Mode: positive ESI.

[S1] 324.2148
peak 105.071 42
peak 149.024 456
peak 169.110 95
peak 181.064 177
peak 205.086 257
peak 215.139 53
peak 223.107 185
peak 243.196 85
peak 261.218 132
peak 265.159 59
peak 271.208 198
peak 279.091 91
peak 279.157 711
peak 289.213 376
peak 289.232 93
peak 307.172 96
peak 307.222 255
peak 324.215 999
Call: The ion is C18H30NO4+. This scan alone may not settle the call. Elutes at 64 s.

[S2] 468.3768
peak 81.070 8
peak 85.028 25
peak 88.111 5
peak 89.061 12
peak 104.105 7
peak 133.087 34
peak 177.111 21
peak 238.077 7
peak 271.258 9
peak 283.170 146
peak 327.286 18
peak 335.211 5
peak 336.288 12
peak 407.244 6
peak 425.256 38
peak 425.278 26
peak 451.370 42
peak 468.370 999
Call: Fragments with one fitting formula: 85.028 C4H5O2+, 81.070 C6H9+. No confident formula. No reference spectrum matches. Elutes at 91 s.

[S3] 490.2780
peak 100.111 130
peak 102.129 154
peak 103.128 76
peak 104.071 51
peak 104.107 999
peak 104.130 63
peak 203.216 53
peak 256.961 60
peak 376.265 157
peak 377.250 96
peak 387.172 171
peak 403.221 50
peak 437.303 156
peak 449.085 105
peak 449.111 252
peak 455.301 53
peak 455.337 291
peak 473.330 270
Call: Fragments with one fitting formula: 104.107 C5H14NO+, 104.071 C4H10NO2+. Possible markers: 104.107 (choline). No confident formula. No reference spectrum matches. Elutes at 30 s.

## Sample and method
Species: Mus musculus
Enos background: +/+
Material: sciatic nerve
Health: control
Genotype: db/m
Data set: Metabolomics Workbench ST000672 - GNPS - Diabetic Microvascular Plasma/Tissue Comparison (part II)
